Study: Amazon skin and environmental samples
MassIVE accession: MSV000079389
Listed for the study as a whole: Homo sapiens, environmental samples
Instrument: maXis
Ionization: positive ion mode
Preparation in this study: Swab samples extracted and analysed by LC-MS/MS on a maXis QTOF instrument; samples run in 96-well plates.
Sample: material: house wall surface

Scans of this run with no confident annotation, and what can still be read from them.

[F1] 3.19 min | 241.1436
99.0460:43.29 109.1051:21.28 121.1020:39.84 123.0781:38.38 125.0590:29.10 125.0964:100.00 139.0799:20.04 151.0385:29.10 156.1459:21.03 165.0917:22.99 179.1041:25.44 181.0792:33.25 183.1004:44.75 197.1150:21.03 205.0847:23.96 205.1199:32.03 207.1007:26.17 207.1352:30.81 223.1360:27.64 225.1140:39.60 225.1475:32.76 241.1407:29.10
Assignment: Ion formula C13H21O4+; adduct and structure open.

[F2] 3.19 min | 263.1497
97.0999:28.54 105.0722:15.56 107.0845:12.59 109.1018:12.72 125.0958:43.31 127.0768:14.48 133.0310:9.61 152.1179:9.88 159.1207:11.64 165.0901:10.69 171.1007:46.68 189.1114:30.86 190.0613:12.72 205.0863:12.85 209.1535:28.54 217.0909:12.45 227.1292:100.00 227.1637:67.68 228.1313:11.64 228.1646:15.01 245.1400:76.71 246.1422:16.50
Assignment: Tentatively the lipid MG 9:1;O2 (C12H22O6, [M+H]+). (p = 0.68).
Annotated peaks: m/z 107.0845 C8H11+ (C4H12O6 lost); m/z 109.1018 C8H13+ (C4H10O6 lost); m/z 125.0958 C8H13O+ (C4H10O5 lost); m/z 165.0901 C10H13O2+ (C2H10O4 lost); m/z 171.1007 C9H15O3+ (C3H8O3 lost); m/z 189.1114 C9H17O4+ (C3H6O2 lost); m/z 227.1292 C12H19O4+ (2 H2O lost); m/z 245.1400 C12H21O5+ (H2O lost)

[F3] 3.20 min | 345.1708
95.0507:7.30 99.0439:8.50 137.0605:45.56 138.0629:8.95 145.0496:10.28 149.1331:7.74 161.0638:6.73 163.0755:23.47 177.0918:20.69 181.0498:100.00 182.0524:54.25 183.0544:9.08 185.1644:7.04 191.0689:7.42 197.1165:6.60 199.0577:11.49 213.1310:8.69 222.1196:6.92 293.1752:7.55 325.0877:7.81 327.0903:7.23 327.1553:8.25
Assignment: Likely formula C20H24O5 ([M+H]+, ion C20H25O5+). (p = 0.74).
Annotated peaks: m/z 99.0439 C5H7O2+; m/z 137.0605 C8H9O2+; m/z 145.0496 C6H9O4+; m/z 149.1331 C11H17+ (C9H8O5 lost); m/z 163.0755 C10H11O2+ (C10H14O3 lost); m/z 177.0918 C11H13O2+ (C9H12O3 lost); m/z 181.0498 C9H9O4+ (C11H16O lost); m/z 197.1165 C11H17O3+ (C9H8O2 lost)

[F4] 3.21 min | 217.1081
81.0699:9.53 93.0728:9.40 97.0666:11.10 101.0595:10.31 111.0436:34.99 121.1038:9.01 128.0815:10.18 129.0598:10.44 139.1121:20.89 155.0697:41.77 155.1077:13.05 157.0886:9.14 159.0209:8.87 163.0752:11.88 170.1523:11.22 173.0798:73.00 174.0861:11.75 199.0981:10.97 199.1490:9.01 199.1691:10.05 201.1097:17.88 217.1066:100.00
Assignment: Best ion formula, uncertain: C10H17O5+.

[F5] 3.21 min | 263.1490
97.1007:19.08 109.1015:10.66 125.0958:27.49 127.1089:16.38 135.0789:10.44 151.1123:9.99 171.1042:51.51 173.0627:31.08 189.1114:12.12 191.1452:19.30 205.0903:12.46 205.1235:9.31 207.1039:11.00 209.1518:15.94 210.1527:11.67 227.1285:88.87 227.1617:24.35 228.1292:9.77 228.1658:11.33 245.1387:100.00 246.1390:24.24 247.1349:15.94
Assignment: Likely the lipid MG 9:1;O2 (C12H22O6, [M+H]+). (p = 0.80).
Annotated peaks: m/z 97.1007 C7H13+ (C5H10O6 lost); m/z 109.1015 C8H13+ (C4H10O6 lost); m/z 125.0958 C8H13O+ (C4H10O5 lost); m/z 151.1123 C10H15O+ (C2H8O5 lost); m/z 189.1114 C9H17O4+ (C3H6O2 lost); m/z 227.1285 C12H19O4+ (2 H2O lost); m/z 245.1387 C12H21O5+ (H2O lost)

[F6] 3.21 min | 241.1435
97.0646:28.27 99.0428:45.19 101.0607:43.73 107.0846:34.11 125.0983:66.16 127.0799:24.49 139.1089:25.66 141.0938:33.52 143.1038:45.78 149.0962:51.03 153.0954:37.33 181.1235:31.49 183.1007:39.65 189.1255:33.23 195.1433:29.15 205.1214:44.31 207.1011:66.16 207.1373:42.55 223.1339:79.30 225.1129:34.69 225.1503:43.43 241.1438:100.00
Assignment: Best ion formula, uncertain: C13H21O4+.

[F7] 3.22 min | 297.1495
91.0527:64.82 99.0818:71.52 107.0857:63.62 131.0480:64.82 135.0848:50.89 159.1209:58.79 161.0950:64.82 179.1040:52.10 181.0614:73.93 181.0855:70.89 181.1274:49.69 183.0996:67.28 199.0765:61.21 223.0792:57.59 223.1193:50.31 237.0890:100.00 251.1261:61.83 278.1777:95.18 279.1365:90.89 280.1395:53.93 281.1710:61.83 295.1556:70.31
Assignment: Ion formula C19H21O3+; adduct and structure open. A better scan would help confirm this. Some main peaks are unassigned, so the spectrum may be mixed.

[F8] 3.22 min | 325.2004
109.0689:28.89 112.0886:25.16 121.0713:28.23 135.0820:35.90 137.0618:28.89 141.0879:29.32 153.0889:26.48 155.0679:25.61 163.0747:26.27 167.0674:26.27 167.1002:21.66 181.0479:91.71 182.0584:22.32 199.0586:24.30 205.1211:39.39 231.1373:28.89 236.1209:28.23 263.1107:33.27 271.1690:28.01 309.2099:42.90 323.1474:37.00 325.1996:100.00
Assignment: Best ion formula, uncertain: C18H29O5+. A better scan would help confirm this.

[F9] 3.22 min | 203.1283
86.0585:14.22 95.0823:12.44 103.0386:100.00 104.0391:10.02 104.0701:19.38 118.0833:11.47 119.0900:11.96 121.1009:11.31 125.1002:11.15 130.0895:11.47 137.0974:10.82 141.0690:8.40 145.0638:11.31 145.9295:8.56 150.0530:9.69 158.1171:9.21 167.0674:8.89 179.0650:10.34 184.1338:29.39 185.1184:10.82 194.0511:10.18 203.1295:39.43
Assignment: Ion formula C10H19O4+; adduct and structure open.

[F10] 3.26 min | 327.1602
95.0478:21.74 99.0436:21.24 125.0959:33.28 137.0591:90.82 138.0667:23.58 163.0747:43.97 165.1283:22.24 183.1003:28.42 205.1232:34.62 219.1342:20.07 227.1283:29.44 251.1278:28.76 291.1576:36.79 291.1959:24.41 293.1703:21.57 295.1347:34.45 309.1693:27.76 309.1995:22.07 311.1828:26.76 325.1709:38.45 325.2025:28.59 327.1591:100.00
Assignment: Likely formula C20H22O4 ([M+H]+, ion C20H23O4+).

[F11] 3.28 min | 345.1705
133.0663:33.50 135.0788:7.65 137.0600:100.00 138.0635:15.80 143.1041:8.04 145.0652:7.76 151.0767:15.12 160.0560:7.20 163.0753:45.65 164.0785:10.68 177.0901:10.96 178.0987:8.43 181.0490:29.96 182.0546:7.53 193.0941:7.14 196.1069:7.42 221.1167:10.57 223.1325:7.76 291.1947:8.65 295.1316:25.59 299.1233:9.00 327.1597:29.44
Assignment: Tentatively Secoisolariciresinol, COc1cc(CC(CO)C(CO)Cc2ccc(O)c(OC)c2)ccc1O (C20H26O6, [M+H-H2O]+). Likely class: Dibenzylbutane lignans. (p = 0.57).
Possible structures (probability): Secoisolariciresinol, COc1cc(CC(CO)C(CO)Cc2ccc(O)c(OC)c2)ccc1O as [M+H-H2O]+, p=0.57; 3,4-Divanillyltetrahydrofuran, COc1cc(CC2COCC2Cc2ccc(O)c(OC)c2)ccc1O as [M+H]+, p=0.20; none of these, p=0.23
Annotated peaks: m/z 137.0600 C8H9O2+; m/z 145.0652 C10H9O+; m/z 163.0753 C10H11O2+ (C10H14O3 lost); m/z 177.0901 C11H13O2+ (C9H12O3 lost); m/z 181.0490 C9H9O4+ (C11H16O lost); m/z 221.1167 C13H17O3+ (C7H8O2 lost); m/z 223.1325 C13H19O3+ (C7H6O2 lost); m/z 295.1316 C19H19O3+ (CH6O2 lost); m/z 327.1597 C20H23O4+ (H2O lost)

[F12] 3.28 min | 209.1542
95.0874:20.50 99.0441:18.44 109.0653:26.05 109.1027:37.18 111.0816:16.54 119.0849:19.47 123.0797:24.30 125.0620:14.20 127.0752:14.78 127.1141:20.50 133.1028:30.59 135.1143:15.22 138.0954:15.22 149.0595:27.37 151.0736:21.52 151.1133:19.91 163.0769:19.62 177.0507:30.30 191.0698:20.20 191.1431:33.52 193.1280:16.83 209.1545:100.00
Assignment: Ion formula C13H21O2+; adduct and structure open.

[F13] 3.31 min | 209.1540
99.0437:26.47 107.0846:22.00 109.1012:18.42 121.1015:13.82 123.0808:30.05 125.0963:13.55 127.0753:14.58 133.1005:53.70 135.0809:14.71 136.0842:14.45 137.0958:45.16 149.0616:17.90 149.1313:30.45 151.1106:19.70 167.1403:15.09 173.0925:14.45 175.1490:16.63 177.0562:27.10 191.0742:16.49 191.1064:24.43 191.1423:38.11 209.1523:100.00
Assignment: Ion formula C13H21O2+; adduct and structure open.

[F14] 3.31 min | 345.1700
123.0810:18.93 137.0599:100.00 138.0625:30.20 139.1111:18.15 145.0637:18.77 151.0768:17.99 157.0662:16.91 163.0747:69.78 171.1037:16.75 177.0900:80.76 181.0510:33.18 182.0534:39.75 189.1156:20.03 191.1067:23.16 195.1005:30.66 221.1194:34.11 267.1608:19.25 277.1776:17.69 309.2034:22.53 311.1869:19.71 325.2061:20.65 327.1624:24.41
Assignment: Ion formula C20H25O5+; adduct and structure open. A better scan would help confirm this.

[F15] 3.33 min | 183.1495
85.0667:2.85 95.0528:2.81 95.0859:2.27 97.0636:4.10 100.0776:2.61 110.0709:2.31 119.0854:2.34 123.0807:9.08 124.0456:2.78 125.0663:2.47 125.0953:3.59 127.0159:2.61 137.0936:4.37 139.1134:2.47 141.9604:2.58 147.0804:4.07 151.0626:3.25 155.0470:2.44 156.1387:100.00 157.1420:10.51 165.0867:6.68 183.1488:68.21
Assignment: Likely formula C10H18N2O ([M+H]+, ion C10H19N2O+). A better scan would help confirm this. (p = 0.87).
Annotated peaks: m/z 123.0807 C8H11O+ (C2H8N2 lost); m/z 156.1387 C9H18NO+ (HCN lost); m/z 183.1488 C10H19N2O+ (precursor)

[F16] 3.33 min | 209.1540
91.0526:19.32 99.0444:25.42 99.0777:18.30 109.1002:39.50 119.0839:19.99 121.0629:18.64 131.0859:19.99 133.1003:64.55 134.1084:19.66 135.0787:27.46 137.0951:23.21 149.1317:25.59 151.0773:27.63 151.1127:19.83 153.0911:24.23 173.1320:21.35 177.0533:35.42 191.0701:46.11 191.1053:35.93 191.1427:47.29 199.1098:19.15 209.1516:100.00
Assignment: Precursor loses H2O to 191.1427, 2 H2O to 173.1320, C4H8 to 153.0911, C2H4O2 to 149.1317. By mass alone: 151.1127 C10H15O+, 99.0444 C5H7O2+. No formula scored well. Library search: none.

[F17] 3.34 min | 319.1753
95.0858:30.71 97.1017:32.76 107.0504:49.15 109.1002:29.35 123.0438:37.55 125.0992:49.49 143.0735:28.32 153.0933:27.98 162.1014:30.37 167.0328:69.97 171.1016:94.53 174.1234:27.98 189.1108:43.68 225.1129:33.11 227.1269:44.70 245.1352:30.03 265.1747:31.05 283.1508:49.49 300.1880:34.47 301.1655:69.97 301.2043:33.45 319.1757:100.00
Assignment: Best ion formula, uncertain: C15H27O7+.

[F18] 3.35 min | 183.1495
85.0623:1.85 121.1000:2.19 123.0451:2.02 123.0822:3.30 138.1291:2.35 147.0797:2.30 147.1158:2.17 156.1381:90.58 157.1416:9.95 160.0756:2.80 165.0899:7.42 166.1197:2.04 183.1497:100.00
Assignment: Likely formula C10H18N2O ([M+H]+, ion C10H19N2O+). A better scan would help confirm this. (p = 0.89).
Annotated peaks: m/z 156.1381 C9H18NO+ (HCN lost); m/z 183.1497 C10H19N2O+ (precursor)

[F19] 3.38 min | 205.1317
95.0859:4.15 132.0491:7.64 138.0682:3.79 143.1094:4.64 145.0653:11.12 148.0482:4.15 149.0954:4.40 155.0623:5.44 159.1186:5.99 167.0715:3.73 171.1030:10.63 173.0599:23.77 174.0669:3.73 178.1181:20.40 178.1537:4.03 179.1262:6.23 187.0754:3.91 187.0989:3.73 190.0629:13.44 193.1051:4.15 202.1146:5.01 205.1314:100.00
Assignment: Best ion formula, uncertain: C10H18N2NaO+. Another ion of the same compound would help confirm this.

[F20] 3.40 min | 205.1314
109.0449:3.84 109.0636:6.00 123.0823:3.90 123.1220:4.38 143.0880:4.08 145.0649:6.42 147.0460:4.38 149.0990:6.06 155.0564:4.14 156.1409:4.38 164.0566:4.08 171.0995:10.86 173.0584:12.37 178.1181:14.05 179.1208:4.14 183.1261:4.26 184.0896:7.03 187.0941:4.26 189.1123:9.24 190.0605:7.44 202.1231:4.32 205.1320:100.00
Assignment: Best ion formula, uncertain: C10H18N2NaO+. Another ion of the same compound would help confirm this.

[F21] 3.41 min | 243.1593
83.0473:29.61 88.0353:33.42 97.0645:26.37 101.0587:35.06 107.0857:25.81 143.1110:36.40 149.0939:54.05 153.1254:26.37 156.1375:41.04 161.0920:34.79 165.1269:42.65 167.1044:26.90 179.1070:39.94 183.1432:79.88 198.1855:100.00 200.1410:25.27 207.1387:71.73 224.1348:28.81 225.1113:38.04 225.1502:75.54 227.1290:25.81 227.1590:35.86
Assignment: Best ion formula, uncertain: C13H23O4+. Some main peaks are unassigned, so the spectrum may be mixed.

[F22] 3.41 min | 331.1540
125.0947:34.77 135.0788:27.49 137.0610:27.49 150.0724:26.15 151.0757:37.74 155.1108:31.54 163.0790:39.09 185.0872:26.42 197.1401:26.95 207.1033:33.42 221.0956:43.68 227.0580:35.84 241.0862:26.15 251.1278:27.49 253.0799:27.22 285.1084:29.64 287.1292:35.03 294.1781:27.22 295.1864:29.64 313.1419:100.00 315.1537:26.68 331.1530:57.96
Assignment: Likely formula C19H22O5 ([M+H]+, ion C19H23O5+).
